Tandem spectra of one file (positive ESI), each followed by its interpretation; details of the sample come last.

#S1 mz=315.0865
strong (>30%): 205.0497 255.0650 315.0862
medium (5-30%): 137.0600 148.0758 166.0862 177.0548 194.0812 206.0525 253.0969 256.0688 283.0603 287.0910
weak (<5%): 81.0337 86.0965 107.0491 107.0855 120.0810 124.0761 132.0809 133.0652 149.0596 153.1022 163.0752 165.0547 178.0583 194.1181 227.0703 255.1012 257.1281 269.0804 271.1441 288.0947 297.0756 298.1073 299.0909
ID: Neutral losses: CO to 287.0910, C2H4O2 to 255.0650. Composition C17H15O6+; not identified further. This scan alone may not settle the call. Confidence 0.90. It comes off at 3.2 min.

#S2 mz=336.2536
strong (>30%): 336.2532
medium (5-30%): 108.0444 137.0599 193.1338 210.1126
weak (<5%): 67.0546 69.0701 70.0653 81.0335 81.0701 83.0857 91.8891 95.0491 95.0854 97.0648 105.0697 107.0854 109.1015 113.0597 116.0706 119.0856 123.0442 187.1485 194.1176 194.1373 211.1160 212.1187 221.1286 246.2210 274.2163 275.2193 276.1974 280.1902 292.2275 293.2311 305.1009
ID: Neutral losses: C4H8 to 280.1902. Peaks explained: 210.1126 C11H16NO3+, 108.0444 C6H6NO+. Ion formula probably C20H34NO3+. Confidence 0.87. It comes off at 3.6 min.

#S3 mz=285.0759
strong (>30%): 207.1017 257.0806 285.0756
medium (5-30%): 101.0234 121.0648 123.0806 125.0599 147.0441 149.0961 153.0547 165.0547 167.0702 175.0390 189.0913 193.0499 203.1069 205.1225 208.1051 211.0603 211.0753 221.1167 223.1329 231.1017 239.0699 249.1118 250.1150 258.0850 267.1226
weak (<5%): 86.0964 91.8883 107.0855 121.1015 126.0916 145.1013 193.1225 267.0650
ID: Neutral losses: CO to 257.0806, CH2O2 to 239.0699, C2H2O3 to 211.0753. Fragments: 257.0806 C15H13O4+, 165.0547 C9H9O3+, 147.0441 C9H7O2+. Composition C16H13O5+; not identified further. It comes off at 3.3 min.

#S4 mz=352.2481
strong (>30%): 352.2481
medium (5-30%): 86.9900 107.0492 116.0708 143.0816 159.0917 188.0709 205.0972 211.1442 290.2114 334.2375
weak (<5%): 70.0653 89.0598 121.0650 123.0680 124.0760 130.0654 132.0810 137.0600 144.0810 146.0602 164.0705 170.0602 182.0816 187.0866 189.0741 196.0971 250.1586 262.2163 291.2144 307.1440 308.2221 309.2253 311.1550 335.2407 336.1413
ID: Neutral losses: H2O to 334.2375. Composition C20H34NO4+; not identified further. This scan alone may not settle the call. Confidence 0.91. It comes off at 3.4 min.

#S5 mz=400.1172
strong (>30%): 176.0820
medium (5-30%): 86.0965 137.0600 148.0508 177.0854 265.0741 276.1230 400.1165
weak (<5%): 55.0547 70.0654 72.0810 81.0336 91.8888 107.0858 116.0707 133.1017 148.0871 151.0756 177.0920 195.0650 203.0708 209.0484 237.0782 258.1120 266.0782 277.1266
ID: Assigned ions: 265.0741 C13H14ClN2O2+, 176.0820 C9H10N3O+, 148.0871 C8H10N3+, 148.0508 C7H6N3O+, 137.0600 C8H9O2+, 86.0965 C5H12N+. Ion formula probably C19H19ClN5O3+. Confidence 0.60. It comes off at 3.4 min.
Ranked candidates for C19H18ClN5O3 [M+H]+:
- O=C1C(=O)N(c2cccc(Cl)c2)CCN1CCCn1nc2ccccn2c1=O 0.29
- not listed 0.71

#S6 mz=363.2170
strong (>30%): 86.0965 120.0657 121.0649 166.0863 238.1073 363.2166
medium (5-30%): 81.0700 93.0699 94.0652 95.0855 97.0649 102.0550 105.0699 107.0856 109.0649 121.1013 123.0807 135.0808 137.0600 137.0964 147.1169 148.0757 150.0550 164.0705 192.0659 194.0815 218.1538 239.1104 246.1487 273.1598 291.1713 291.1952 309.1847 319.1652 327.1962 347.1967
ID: Neutral losses: 2 H2O to 327.1962. Fragments with one fitting formula: 121.0649 C8H9O+, 120.0657 C4H10NO3+, 86.0965 C5H12N+. Possible markers: 86.0965 (leucine or isoleucine immonium). It comes off at 3.5 min.

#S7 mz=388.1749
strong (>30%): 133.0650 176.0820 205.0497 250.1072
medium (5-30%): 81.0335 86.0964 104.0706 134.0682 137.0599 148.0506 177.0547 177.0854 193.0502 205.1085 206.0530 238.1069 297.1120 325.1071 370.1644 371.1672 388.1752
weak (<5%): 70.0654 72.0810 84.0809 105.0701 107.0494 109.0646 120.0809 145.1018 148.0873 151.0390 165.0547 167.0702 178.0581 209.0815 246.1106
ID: Neutral losses: H2O to 370.1644, C3H9NO2 to 297.1120. Ion formula probably C21H26NO6+. Confidence 0.79. It comes off at 3.3 min.

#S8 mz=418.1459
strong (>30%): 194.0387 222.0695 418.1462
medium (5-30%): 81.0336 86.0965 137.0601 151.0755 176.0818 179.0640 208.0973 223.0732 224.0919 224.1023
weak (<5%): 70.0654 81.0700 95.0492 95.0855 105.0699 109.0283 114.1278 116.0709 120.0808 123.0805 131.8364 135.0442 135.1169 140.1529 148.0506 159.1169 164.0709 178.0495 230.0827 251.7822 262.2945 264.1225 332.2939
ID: Fragments with one fitting formula: 137.0601 C8H9O2+, 86.0965 C5H12N+, 81.0336 C5H5O+. Tentative formulas, best first: C17H28N3O5S2+ 0.21. It comes off at 3.5 min.

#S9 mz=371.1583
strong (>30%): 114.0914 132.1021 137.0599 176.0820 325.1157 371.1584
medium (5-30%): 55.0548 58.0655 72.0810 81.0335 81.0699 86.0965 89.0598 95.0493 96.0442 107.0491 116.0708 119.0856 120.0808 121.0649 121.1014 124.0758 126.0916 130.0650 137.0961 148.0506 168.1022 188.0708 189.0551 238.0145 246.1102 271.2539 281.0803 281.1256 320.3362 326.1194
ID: Neutral losses: C2H6O to 325.1157. Fragments with one fitting formula: 132.1021 C6H14NO2+, 114.0914 C6H12NO+, 86.0965 C5H12N+. Possible markers: 86.0965 (leucine or isoleucine immonium). It comes off at 3.5 min.

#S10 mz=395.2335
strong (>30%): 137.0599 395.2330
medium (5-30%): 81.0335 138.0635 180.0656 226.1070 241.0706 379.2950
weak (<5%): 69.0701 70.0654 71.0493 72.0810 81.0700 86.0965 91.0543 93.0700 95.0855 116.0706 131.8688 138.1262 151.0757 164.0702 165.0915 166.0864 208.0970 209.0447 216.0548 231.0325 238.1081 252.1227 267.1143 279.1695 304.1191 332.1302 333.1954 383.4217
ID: Fragments with one fitting formula: 137.0599 C8H9O2+, 81.0335 C5H5O+, 70.0654 C4H8N+. It comes off at 3.5 min.

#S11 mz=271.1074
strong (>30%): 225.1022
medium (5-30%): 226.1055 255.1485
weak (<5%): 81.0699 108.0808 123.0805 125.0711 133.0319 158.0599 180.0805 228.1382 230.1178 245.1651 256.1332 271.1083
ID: Neutral losses: CH2O2 to 225.1022. Main product ions: 225.1022 C14H13N2O+, 125.0711 C6H9N2O+. Ion formula probably C15H15N2O3+. Confidence 0.73. It comes off at 3.4 min.
Ranked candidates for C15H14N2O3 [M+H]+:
- Cuscutamine, O=C(O)C1Cc2c([nH]c3ccccc23)C2CCC(=O)N12 0.13
- 2-(but-2-ynoylamino)-3-(1H-indol-3-yl)propanoic acid, CC#CC(=O)NC(Cc1c[nH]c2ccccc12)C(=O)O 0.09
- not listed 0.78

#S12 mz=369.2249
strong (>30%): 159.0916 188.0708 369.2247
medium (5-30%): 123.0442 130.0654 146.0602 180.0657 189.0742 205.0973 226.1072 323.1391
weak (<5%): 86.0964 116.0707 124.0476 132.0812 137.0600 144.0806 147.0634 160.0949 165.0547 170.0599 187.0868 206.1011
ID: Ion formula probably C18H34NaO6+. Another ion of the same compound would help confirm this. Some main peaks are unassigned, so the spectrum may be mixed. It comes off at 3.2 min.

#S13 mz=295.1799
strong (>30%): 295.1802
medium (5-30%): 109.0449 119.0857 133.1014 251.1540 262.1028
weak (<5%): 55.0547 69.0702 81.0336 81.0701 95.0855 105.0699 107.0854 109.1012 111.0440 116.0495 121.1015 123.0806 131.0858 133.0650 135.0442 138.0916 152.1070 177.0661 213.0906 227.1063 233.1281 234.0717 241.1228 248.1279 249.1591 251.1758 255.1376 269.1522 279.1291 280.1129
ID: Ion formula probably C19H23N2O+. Another ion of the same compound would help confirm this. It comes off at 3.4 min.

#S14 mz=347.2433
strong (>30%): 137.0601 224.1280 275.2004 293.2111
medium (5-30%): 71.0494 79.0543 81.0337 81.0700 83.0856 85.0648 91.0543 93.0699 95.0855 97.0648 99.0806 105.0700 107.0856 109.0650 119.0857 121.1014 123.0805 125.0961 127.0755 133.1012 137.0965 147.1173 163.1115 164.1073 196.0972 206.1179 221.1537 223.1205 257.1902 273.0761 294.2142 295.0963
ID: Neutral losses: 3 H2O to 293.2111. Ion C18H35O6+, likely [M+H]+ of C18H34O6; structure open. This scan alone may not settle the call. Confidence 0.80. It comes off at 3.3 min.

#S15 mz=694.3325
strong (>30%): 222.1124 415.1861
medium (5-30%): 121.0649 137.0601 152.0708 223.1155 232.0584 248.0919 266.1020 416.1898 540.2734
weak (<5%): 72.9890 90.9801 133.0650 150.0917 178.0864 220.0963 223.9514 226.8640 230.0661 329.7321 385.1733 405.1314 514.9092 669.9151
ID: Fragments with one fitting formula: 152.0708 C8H10NO2+, 137.0601 C8H9O2+, 121.0649 C8H9O+. It comes off at 3.4 min.

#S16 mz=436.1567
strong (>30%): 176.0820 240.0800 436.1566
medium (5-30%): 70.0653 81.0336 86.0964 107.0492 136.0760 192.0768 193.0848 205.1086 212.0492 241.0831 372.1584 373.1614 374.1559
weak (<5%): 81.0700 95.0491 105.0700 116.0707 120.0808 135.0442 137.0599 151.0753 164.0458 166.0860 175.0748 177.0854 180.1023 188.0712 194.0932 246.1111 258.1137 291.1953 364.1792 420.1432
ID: Fragments with one fitting formula: 107.0492 C7H7O+, 86.0964 C5H12N+, 70.0653 C4H8N+. Tentative formulas, best first: C17H30N3O6S2+ 0.48. It comes off at 3.2 min.

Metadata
Source: Homo sapiens
Acquired on: Q Exactive
Sample: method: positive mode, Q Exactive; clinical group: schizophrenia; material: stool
Study: Schizophrenia and aging study
Tags: Metabolomics, Stool, LC/MS
